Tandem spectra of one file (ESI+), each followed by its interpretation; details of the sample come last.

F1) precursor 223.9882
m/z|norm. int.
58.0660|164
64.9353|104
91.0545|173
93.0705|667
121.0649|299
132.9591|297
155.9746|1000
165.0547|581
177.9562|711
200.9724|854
Reads as inorganic or metal-containing ion. This scan alone may not settle the call. Elutes at 25.5 min.

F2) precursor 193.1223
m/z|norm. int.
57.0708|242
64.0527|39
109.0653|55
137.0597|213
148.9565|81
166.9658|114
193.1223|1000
Mass differences fit C4H8 to 137.0597. Main product ions: 137.0597 C8H9O2+, 109.0653 C7H9O+, 57.0708 C4H9+. Likely formula C12H16O2 ([M+H]+, ion C12H17O2+). Elutes at 25.5 min.

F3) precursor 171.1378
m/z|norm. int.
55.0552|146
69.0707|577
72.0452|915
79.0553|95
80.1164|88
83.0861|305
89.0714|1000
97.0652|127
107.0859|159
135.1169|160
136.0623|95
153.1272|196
Mass differences fit H2O to 153.1272, 2 H2O to 135.1169. Main product ions: 153.1272 C10H17O+, 135.1169 C10H15+, 83.0861 C6H11+, 69.0707 C5H9+. Likely formula C10H18O2 ([M+H]+, ion C10H19O2+). Elutes at 25.5 min.

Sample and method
Instrument: Q Exactive
This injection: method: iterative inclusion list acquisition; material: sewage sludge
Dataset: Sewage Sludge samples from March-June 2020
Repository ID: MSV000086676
